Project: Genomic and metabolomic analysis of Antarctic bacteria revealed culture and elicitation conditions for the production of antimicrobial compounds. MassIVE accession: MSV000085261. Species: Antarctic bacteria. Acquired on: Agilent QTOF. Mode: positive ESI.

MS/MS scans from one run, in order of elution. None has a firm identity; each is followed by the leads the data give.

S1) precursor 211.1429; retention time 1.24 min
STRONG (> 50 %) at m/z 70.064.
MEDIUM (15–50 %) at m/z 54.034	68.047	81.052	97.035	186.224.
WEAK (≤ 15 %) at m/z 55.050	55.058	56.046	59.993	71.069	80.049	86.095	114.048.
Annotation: Likely formula C11H18N2O2 ([M+H]+, ion C11H19N2O2+). Confidence 0.76.
Possible structures for C11H18N2O2 [M+H]+ (probability): 0.13 Cyclo(proline-leucine), CC(C)CC1NC(=O)C2CCCN2C1=O | 0.87 something else
Peaks: 86.095 C5H12N+ | 80.049 C5H6N+ | 70.064 C4H8N+ | 54.034 C3H4N+

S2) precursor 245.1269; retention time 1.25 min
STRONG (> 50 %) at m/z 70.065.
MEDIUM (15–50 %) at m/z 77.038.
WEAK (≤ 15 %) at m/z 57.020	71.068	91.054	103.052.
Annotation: Likely cyclo(L-Phe-D-Pro), O=C1NC(Cc2ccccc2)C(=O)N2CCCC12 or a close isomer (C14H16N2O2, [M+H]+). Confidence 0.70.
Possible structures for C14H16N2O2 [M+H]+ (probability): 0.70 cyclo(L-Phe-D-Pro), O=C1NC(Cc2ccccc2)C(=O)N2CCCC12 | 0.30 something else
Peaks: 91.054 C7H7+ | 77.038 C6H5+ | 70.065 C4H8N+

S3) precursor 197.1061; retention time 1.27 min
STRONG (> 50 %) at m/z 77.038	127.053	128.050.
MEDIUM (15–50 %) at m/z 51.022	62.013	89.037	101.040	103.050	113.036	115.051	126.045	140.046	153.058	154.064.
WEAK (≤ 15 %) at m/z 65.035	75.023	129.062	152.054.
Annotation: Likely formula C13H12N2 ([M+H]+, ion C13H13N2+). Confidence 0.82.
Peaks: 154.064 C11H8N+ | 128.050 C9H6N+ | 127.053 C10H7+ | 89.037 C7H5+ | 77.038 C6H5+ | 51.022 C4H3+

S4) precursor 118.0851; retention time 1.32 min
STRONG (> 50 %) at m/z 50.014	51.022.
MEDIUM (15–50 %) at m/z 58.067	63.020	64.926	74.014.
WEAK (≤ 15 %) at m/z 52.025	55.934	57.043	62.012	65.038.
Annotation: Ion formula C5H12NO2+; adduct and structure open. A better scan would help confirm this. Confidence 0.96.
Peaks: 65.038 C5H5+ | 51.022 C4H3+

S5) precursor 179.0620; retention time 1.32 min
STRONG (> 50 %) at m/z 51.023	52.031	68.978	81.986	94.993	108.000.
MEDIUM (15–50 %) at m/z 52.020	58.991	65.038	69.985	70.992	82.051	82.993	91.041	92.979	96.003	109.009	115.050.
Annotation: Ion formula probably C9H11N2S+. Confidence 0.75.
Peaks: 109.009 C6H5S+ | 68.978 C3HS+ | 65.038 C5H5+ | 52.020 C3H2N+ | 51.023 C4H3+

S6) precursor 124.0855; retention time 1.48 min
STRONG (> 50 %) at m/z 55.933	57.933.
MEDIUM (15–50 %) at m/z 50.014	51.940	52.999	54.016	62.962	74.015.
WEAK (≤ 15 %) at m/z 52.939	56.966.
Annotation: Reads as inorganic or metal-containing ion. A better scan would help confirm this. Confidence 0.78.

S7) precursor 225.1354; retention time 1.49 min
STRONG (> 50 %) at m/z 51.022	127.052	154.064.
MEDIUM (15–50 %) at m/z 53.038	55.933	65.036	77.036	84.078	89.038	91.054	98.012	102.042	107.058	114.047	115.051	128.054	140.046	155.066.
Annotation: Ion formula C15H17N2+; adduct and structure open. A better scan would help confirm this. Much of the strong signal is not assigned to this ion.

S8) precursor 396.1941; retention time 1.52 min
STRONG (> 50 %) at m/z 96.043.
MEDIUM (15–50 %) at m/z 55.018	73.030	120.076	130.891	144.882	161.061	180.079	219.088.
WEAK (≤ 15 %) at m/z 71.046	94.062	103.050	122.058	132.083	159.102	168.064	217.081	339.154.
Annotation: Ranked ion formulas (unconfirmed): C19H30N3O4S+ (82% of fragment height). Low-mass fragments fit 73.030 C3H5O2+, 55.018 C3H3O+.

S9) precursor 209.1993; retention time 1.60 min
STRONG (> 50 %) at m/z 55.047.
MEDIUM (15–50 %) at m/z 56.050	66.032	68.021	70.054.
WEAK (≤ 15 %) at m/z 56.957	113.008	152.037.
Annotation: Ion formula probably C13H25N2+. A better scan would help confirm this. Much of the strong signal is not assigned to this ion.

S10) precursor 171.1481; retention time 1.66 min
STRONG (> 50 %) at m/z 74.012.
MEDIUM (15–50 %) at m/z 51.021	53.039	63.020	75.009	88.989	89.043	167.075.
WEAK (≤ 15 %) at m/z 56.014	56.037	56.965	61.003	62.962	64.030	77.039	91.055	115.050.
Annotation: Ion formula probably C9H19N2O+. A better scan would help confirm this. Much of the strong signal is not assigned to this ion.

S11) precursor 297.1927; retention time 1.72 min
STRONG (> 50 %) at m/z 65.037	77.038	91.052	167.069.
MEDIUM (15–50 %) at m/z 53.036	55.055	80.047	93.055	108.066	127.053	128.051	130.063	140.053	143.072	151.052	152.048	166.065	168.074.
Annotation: Likely formula C19H24N2O ([M+H]+, ion C19H25N2O+). Much of the strong signal is not assigned to this ion.

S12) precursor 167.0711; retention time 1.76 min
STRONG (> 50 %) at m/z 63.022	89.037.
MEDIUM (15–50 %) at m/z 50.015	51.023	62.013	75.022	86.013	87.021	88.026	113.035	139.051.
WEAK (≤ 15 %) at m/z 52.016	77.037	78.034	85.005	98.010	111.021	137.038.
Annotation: No annotation.

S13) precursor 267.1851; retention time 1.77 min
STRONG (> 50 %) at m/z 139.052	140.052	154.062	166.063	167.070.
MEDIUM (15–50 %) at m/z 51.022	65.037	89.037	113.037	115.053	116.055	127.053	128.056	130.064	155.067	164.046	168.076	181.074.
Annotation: Reads as calcium adduct ion (CaC14H29NO+). Confidence 0.55.

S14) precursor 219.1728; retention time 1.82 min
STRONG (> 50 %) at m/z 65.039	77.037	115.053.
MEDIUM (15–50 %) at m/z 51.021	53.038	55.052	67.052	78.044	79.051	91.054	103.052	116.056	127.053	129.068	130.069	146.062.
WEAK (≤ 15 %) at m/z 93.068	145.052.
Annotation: Ion formula C15H23O+; adduct and structure open. A better scan would help confirm this. Much of the strong signal is not assigned to this ion.

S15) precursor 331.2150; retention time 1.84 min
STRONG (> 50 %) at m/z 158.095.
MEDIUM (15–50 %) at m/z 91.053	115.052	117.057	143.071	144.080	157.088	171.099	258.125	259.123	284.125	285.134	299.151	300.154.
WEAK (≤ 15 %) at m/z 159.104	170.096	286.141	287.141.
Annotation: Tentatively CN1C(=CC2=[N+](C)c3ccccc3C2(C)C)C(C)(C)c2ccccc21 (C23H27N2, [M]+). Confidence 0.58.
Possible structures for C23H27N2 [M]+ (probability): 0.58 CN1C(=CC2=[N+](C)c3ccccc3C2(C)C)C(C)(C)c2ccccc21 | 0.42 something else
Peaks: 259.123 C18H15N2+ | 258.125 C19H16N+ | 170.096 C12H12N+ | 158.095 C11H12N+ | 144.080 C10H10N+ | 91.053 C7H7+

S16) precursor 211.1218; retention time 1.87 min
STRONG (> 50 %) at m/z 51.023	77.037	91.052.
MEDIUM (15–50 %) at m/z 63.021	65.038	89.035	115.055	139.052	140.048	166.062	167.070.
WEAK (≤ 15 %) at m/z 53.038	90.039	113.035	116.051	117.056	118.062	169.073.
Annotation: Likely formula C14H14N2 ([M+H]+, ion C14H15N2+). Confidence 0.88.
Possible structures for C14H14N2 [M+H]+ (probability): 0.07 N,N-diphenylaziridin-1-amine, c1ccc(N(c2ccccc2)N2CC2)cc1 | 0.05 2-ethenyl-1,1-diphenylhydrazine, C=CNN(c1ccccc1)c1ccccc1 | 0.88 something else
Peaks: 140.048 C10H6N+ | 116.051 C8H6N+ | 115.055 C9H7+ | 91.052 C7H7+ | 77.037 C6H5+ | 65.038 C5H5+ | 53.038 C4H5+ | 51.023 C4H3+

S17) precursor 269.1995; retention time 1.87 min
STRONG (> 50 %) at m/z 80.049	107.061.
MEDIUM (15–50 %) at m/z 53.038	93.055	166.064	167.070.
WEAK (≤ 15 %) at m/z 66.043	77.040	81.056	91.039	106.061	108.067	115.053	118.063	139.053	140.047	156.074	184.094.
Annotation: Likely 6PPD, CC(C)CC(C)Nc1ccc(Nc2ccccc2)cc1 (C18H24N2, [M+H]+). Confidence 0.88.
Possible structures for C18H24N2 [M+H]+ (probability): 0.88 6PPD, CC(C)CC(C)Nc1ccc(Nc2ccccc2)cc1 | 0.04 4-N-hexan-2-yl-1-N-phenylbenzene-1,4-diamine, CCCCC(C)Nc1ccc(Nc2ccccc2)cc1 | 0.08 something else
Peaks: 139.053 C11H7+ | 118.063 C8H8N+ | 115.053 C9H7+ | 107.061 C6H7N2+ | 80.049 C5H6N+ | 53.038 C4H5+

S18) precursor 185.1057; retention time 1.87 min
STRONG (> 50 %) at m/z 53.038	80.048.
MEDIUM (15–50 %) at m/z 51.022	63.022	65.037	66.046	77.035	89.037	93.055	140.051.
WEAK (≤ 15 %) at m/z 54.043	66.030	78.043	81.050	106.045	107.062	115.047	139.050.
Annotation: Likely formula C12H12N2 ([M+H]+, ion C12H13N2+). A better scan would help confirm this. Confidence 0.93.
Possible structures for C12H12N2 [M+H]+ (probability): 0.08 N-Phenyl-1,4-benzenediamine, Nc1ccc(Nc2ccccc2)cc1 | 0.04 2-N-phenylbenzene-1,2-diamine, Nc1ccccc1Nc1ccccc1 | 0.88 something else
Peaks: 140.051 C10H6N+ | 80.048 C5H6N+ | 65.037 C5H5+ | 63.022 C5H3+ | 53.038 C4H5+ | 51.022 C4H3+

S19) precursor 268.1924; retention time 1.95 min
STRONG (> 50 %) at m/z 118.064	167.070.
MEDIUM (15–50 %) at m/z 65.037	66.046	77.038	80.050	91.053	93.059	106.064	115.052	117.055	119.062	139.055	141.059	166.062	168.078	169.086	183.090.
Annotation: Ranked ion formulas (unconfirmed): C15H26NO3+ (76% of fragment height). Low-mass fragments fit 80.050 C5H6N+.

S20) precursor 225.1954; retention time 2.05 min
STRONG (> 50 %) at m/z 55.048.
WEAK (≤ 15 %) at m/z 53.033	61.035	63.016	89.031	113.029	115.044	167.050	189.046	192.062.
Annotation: Ion formula C13H25N2O+; adduct and structure open. A better scan would help confirm this. Much of the strong signal is not assigned to this ion.

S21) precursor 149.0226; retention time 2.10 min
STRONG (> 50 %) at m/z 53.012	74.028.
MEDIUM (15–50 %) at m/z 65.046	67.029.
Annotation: Ion formula probably C8H5O3+. A better scan would help confirm this. Much of the strong signal is not assigned to this ion.

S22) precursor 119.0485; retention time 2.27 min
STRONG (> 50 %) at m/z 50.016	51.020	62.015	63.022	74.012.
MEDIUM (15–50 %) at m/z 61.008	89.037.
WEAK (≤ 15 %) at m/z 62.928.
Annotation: Likely formula C8H6O ([M+H]+, ion C8H7O+). Confidence 0.91.
Peaks: 89.037 C7H5+ | 63.022 C5H3+

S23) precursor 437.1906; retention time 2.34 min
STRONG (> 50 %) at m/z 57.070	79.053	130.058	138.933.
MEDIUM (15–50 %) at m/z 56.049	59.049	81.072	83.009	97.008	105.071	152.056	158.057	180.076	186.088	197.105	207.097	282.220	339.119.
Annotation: Ion formula probably C24H30NaO6+. A better scan would help confirm this. Confidence 0.79.
Possible structures for C24H30O6 [M+Na]+ (probability): 0.24 Eplerenone, COC(=O)C1CC2=CC(=O)CCC2(C)C23OC2CC2(C)C(CCC24CCC(=O)O4)C13 | 0.76 something else
Peaks: 207.097 C10H16NaO3+ | 105.071 C8H9+ | 83.009 C2H4NaO2+ | 59.049 C3H7O+ | 57.070 C4H9+

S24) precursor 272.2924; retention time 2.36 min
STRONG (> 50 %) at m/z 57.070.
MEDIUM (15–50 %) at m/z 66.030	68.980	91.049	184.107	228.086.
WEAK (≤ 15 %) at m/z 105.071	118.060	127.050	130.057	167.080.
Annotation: Ion formula probably C17H38NO+. A better scan would help confirm this. Much of the strong signal is not assigned to this ion.

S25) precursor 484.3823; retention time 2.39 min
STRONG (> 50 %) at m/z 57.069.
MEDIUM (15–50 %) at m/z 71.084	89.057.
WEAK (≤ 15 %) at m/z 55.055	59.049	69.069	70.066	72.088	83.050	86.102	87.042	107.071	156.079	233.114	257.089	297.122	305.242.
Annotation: Likely formula C24H50O8 ([M+NH4]+, ion C24H54NO8+). Class: Organooxygen compounds. Confidence 0.86.
Possible structures for C24H50O8 [M+NH4]+ (probability): 0.50 CCCCCCCCCCOCCOCCOCCOCCOCCOCCOCCO | 0.05 CC(C)CCCCCCCOCCOCCOCCOCCOCCOCCOCCO | 0.04 CCCCCCCCOCCOCCOCCOCCOCCOCCOCCOCC | 0.41 something else
Peaks: 156.079 C11H10N+ | 107.071 C4H11O3+ | 87.042 C4H7O2+ | 83.050 C5H7O+ | 71.084 C5H11+ | 69.069 C5H9+ | 59.049 C3H7O+ | 57.069 C4H9+ | 55.055 C4H7+
